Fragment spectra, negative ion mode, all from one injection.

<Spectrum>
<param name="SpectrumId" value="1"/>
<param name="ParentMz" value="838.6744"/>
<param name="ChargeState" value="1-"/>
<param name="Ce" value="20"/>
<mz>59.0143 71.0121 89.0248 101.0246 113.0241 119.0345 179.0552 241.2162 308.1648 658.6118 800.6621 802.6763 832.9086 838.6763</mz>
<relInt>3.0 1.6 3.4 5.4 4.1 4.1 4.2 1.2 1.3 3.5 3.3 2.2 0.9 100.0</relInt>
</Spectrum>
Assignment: C49H92NO9-; most likely C49H93NO9 as [M-H]-. No structure assigned. Estimated probability 0.75. Observed at 719 s.
Peak formulas, by exact mass: 838.6763 = precursor; 800.6621 = C46H90NO9- (loss of C3H2); 658.6118 = C43H80NO3- (loss of C6H12O6); 308.1648 = C20H22NO2-; 241.2162 = C15H29O2-; 179.0552 = C6H11O6-; 119.0345 = C4H7O4-; 113.0241 = C5H5O3-; 101.0246 = C4H5O3-; 89.0248 = C3H5O3-; 59.0143 = C2H3O2-

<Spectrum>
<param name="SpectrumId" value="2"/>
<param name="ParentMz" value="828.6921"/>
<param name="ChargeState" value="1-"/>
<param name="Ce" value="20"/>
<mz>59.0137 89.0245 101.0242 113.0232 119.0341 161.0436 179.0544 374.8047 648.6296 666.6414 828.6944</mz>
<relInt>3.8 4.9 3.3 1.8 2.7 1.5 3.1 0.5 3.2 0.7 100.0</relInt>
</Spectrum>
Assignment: Tentative composition C48H94NO9-. Estimated probability 0.89. Observed at 732 s.
Peak formulas, by exact mass: 828.6944 = precursor; 666.6414 = C42H84NO4- (loss of C6H10O5); 648.6296 = C42H82NO3- (loss of C6H12O6); 119.0341 = C4H7O4-; 113.0232 = C5H5O3-; 101.0242 = C4H5O3-; 89.0245 = C3H5O3-; 59.0137 = C2H3O2-

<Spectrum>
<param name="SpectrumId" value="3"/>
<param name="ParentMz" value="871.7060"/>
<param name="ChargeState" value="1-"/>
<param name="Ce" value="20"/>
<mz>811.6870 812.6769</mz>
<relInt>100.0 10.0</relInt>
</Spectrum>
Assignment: Likely the lipid HexCer 42:1;O2 (C48H93NO8, [M+CH3COO]-). What was isolated is the M+1 isotope of that ion. Estimated probability 0.70. Observed at 721 s.

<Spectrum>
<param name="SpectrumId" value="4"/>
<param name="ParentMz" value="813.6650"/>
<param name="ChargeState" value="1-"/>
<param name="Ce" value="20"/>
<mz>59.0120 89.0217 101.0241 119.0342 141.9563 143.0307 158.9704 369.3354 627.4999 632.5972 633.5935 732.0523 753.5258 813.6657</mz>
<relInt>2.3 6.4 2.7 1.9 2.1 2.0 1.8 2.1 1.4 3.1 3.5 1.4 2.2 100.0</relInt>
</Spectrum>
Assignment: Tentative composition C47H90NO9-. What was isolated is the M+1 isotope of that ion. Observed at 721 s.

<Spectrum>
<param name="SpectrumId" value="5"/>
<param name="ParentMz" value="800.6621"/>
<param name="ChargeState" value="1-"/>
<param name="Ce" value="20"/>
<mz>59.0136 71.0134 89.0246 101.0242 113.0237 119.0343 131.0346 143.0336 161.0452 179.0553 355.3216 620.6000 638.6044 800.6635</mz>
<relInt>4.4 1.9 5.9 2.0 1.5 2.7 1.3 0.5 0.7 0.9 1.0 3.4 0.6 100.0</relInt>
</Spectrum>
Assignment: Tentative composition C46H90NO9-. This ion alone may not settle the call. Estimated probability 0.56. Observed at 717 s.
Peak formulas, by exact mass: 800.6635 = precursor; 620.6000 = C40H78NO3- (loss of C6H12O6); 355.3216 = C22H43O3-; 179.0553 = C6H11O6-; 161.0452 = C6H9O5-; 131.0346 = C5H7O4-; 119.0343 = C4H7O4-; 113.0237 = C5H5O3-; 101.0242 = C4H5O3-; 89.0246 = C3H5O3-; 71.0134 = C3H3O2-; 59.0136 = C2H3O2-

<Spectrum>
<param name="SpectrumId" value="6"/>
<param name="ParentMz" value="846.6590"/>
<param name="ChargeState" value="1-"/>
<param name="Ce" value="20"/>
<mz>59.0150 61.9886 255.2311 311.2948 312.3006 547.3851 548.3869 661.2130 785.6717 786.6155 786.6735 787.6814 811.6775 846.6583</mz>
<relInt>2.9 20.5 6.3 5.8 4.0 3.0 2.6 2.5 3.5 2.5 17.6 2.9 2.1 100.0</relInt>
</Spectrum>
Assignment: Tentative composition C47H93NO9P-. Estimated probability 0.58. Observed at 722 s.
Peak formulas, by exact mass: 846.6583 = precursor; 311.2948 = C20H39O2-

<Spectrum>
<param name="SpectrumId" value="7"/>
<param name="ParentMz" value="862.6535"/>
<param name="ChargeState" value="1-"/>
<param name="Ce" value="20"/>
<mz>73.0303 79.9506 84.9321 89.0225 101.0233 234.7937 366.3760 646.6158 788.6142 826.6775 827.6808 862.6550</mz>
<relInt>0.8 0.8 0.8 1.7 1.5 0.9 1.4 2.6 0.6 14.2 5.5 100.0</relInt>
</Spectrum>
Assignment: Likely the lipid HexCer 42:1;O3 (C48H93NO9, [M+Cl]-). This ion alone may not settle the call. Estimated probability 0.87. Observed at 726 s.
Peak formulas, by exact mass: 862.6550 = precursor; 826.6775 = C48H92NO9- (loss of HCl); 788.6142 = C45H87ClNO7- (loss of C3H6O2); 646.6158 = C42H80NO3-; 101.0233 = C4H5O3-; 73.0303 = C3H5O2-

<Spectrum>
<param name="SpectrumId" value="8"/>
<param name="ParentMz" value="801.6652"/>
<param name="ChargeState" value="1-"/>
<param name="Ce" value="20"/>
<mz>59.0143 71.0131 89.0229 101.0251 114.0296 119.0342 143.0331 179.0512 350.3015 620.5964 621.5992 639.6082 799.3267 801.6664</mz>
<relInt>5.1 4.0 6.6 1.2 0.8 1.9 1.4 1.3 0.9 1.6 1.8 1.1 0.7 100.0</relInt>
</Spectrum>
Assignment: By mass alone: 71.0131 C3H3O2-, 59.0143 C2H3O2-. Formula: undetermined. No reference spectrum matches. Observed at 719 s.

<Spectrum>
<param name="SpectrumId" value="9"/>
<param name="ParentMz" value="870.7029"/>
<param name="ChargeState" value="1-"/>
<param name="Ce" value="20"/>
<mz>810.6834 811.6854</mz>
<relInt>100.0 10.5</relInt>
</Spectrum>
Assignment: Likely the lipid HexCer 42:1;O2 (C48H93NO8, [M+CH3COO]-). Estimated probability 0.76. Observed at 721 s.
Peak formulas, by exact mass: 810.6834 = C48H92NO8- (loss of C2H4O2)

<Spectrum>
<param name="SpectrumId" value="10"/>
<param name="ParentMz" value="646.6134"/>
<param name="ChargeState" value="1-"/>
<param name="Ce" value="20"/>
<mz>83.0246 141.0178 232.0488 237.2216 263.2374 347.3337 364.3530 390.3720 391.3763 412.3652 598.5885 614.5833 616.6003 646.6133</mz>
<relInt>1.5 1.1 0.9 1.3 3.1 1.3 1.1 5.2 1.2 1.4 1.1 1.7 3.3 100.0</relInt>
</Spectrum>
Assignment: The ion is C42H80NO3-. This ion alone may not settle the call. Observed at 732 s.

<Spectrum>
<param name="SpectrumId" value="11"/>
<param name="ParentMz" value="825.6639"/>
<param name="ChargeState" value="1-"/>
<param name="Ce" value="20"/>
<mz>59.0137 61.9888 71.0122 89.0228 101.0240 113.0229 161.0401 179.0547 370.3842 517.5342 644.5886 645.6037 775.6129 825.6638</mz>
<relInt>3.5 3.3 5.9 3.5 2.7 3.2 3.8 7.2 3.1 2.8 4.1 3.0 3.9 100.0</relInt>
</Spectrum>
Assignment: By mass alone: 101.0240 C4H5O3-, 59.0137 C2H3O2-. Formula: undetermined. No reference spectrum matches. Observed at 716 s.

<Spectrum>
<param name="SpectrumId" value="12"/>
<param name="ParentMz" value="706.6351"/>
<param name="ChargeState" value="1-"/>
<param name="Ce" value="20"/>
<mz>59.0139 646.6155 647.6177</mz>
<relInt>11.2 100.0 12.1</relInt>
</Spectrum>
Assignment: C44H84NO5-; most likely C43H83NO3 as [M+HCOO]-. No structure assigned. Class: Sphingolipids. Estimated probability 0.82. Observed at 730 s.
Peak formulas, by exact mass: 646.6155 = C42H80NO3- (loss of C2H4O2); 59.0139 = C2H3O2-

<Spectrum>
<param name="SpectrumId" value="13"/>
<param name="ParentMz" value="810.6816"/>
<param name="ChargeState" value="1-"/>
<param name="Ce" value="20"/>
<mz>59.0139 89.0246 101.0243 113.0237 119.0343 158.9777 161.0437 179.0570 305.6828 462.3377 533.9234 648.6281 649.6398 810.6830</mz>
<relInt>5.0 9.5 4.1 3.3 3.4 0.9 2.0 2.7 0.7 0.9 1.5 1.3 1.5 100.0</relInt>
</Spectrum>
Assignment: C48H92NO8-; most likely C48H93NO8 as [M-H]-. No structure assigned. Estimated probability 0.81. Observed at 722 s.
Peak formulas, by exact mass: 810.6830 = precursor; 648.6281 = C42H82NO3- (loss of C6H10O5); 119.0343 = C4H7O4-; 113.0237 = C5H5O3-; 101.0243 = C4H5O3-; 89.0246 = C3H5O3-; 59.0139 = C2H3O2-

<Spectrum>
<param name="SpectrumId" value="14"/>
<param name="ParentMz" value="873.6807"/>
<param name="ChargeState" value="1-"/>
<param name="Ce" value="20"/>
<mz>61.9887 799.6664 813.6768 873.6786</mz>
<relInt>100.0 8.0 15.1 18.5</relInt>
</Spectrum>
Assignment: Tentative composition C49H94NO11-. What was isolated is the M+1 isotope of that ion. Estimated probability 0.82. Observed at 722 s.

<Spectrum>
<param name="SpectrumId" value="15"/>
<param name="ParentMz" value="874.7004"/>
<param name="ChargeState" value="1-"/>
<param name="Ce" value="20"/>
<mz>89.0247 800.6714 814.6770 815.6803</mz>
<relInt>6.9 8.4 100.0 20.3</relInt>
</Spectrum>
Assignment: Likely the lipid HexCer 42:0;O3 (C48H95NO9, [M+HCOO]-). Estimated probability 0.79. Observed at 726 s.
Peak formulas, by exact mass: 814.6770 = C47H92NO9- (loss of C2H4O2); 89.0247 = C3H5O3-

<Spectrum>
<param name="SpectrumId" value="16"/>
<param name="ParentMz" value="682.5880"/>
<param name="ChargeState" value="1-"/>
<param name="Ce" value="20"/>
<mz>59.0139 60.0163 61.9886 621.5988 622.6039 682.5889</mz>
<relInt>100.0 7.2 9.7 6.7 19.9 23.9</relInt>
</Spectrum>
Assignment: By mass alone: 59.0139 C2H3O2-. Tentative formulas, best first: C43H76N3O3- (49% of fragment height). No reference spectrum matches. Observed at 731 s.

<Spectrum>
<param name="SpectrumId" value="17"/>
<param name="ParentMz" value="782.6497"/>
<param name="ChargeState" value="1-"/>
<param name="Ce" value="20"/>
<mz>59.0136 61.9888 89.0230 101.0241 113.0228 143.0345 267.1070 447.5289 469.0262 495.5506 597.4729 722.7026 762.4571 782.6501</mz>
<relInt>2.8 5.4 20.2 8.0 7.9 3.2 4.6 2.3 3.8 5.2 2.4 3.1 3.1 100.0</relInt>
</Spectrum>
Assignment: Tentative composition C46H88NO8-. Observed at 717 s.

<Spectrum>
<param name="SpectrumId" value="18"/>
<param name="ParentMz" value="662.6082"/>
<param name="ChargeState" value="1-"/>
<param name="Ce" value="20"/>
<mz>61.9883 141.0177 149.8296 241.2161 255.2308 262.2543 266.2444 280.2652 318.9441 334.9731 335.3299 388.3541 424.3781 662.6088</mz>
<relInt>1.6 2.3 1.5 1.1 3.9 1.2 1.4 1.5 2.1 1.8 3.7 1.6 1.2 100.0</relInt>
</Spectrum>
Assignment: Tentative composition C42H80NO4-. Observed at 724 s.

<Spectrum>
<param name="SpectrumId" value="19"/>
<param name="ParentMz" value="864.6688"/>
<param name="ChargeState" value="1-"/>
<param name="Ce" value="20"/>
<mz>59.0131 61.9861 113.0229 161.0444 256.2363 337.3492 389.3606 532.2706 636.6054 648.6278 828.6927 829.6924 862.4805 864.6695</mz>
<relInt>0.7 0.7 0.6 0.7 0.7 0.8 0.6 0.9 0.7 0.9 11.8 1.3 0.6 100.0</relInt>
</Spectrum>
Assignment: A weak lead: HexCer 42:0;O3, C48H95NO9, [M+Cl]-. Estimated probability 0.53. Observed at 733 s.
Peak formulas, by exact mass: 864.6695 = precursor; 828.6927 = C48H94NO9- (loss of HCl); 648.6278 = C42H82NO3-; 161.0444 = C6H9O5-; 59.0131 = C2H3O2-

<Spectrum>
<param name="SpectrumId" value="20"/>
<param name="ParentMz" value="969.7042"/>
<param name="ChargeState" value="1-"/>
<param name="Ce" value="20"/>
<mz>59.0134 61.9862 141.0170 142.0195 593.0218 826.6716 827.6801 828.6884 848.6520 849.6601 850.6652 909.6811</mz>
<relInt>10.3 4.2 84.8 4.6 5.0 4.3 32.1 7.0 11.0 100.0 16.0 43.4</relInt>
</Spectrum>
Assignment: Mass differences fit C2H4O2 to 909.6811. By mass alone: 59.0134 C2H3O2-. Formula: undetermined. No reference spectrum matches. Observed at 727 s.

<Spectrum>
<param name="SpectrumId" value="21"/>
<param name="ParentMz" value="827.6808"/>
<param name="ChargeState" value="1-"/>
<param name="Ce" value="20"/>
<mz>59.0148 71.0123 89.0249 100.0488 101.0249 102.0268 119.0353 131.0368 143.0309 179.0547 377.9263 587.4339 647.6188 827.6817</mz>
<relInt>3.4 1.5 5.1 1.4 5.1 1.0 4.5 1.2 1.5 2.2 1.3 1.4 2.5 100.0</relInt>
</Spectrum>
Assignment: The ion is C48H92NO9-. What was isolated is the M+1 isotope of that ion. Estimated probability 0.93. Observed at 719 s.

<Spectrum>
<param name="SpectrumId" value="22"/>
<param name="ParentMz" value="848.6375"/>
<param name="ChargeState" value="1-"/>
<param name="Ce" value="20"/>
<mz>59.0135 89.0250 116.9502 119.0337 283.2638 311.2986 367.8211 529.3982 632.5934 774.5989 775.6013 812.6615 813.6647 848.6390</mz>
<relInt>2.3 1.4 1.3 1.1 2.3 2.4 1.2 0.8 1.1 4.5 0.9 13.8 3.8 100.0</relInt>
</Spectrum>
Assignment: Tentative composition C46H91NO10P-. Observed at 720 s.

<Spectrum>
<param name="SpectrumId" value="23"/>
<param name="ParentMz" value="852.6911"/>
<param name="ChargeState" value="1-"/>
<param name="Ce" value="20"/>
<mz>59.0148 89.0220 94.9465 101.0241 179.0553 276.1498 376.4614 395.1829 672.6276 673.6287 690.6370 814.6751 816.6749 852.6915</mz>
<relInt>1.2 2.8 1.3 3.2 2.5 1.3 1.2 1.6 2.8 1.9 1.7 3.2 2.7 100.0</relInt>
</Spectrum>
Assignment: The ion is C50H94NO9-. This ion alone may not settle the call. Observed at 727 s.

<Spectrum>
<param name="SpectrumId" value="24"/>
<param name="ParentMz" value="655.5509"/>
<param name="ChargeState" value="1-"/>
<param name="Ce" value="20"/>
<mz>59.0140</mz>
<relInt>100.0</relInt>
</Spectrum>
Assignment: Tentative composition C39H75O7-. Estimated probability 0.67. Observed at 729 s.
Peak formulas, by exact mass: 59.0140 = C2H3O2-

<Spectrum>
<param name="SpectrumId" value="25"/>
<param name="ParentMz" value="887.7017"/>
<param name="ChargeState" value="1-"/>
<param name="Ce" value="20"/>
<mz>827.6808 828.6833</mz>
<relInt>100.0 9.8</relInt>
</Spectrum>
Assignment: [M+CH3COO]- of HexCer 42:1;O3, C48H93NO9. What was isolated is the M+1 isotope of that ion. Estimated probability 0.92. Observed at 728 s.

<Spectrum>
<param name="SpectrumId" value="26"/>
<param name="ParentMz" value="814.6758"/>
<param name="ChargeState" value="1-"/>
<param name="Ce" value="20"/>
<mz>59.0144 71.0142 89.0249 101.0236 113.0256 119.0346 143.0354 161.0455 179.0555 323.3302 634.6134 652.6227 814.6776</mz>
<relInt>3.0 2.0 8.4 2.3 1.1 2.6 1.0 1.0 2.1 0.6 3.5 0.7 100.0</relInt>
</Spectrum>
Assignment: Tentative composition C47H92NO9-. This ion alone may not settle the call. Estimated probability 0.74. Observed at 725 s.
Peak formulas, by exact mass: 814.6776 = precursor; 652.6227 = C41H82NO4- (loss of C6H10O5); 634.6134 = C41H80NO3- (loss of C6H12O6); 323.3302 = C22H43O-; 179.0555 = C6H11O6-; 161.0455 = C6H9O5-; 143.0354 = C6H7O4-; 119.0346 = C4H7O4-; 101.0236 = C4H5O3-; 89.0249 = C3H5O3-; 71.0142 = C3H3O2-; 59.0144 = C2H3O2-

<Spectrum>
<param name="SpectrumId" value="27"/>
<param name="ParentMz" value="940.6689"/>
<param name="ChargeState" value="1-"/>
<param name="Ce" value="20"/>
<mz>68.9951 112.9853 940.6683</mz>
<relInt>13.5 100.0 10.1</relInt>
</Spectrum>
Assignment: Likely the lipid HexCer 42:1;O3 (C48H93NO9, [M+CF3COO]-). This ion alone may not settle the call. Estimated probability 0.87. Observed at 727 s.
Peak formulas, by exact mass: 940.6683 = precursor; 112.9853 = C2F3O2-; 68.9951 = CF3-

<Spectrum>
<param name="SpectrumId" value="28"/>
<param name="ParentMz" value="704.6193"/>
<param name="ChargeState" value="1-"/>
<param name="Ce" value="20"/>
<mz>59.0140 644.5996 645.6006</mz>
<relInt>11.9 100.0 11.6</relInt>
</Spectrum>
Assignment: C44H82NO5-; most likely C42H79NO3 as [M+CH3COO]-. No structure assigned. Class: Sphingolipids. Estimated probability 0.86. Observed at 718 s.
Peak formulas, by exact mass: 644.5996 = C42H78NO3- (loss of C2H4O2); 59.0140 = C2H3O2-

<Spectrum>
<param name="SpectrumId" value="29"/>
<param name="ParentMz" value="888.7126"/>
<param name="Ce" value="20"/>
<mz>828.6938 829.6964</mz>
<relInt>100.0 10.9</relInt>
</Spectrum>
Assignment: C50H98NO11-; most likely C49H97NO9 as [M+HCOO]-. No structure assigned. Estimated probability 0.82. Observed at 733 s.
Peak formulas, by exact mass: 828.6938 = C48H94NO9- (loss of C2H4O2)

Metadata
Organism listed for the study: Mesocricetus auratus
MS platform: Agilent 6545 QTOF
Study design: Untargeted lipidomics of Syrian hamster brain across hibernation stages: torpor, arousal and euthermic control. The study uses iterative MS/MS to annotate brain lipids and re-identify a methylated lysophosphatidic acid that increases in torpor.
Sample: chromatography: Reversed phase; Agilent InfinityLab Poroshell 120 EC-C18 (100 x 3mm,2.7um); material: Brain
Data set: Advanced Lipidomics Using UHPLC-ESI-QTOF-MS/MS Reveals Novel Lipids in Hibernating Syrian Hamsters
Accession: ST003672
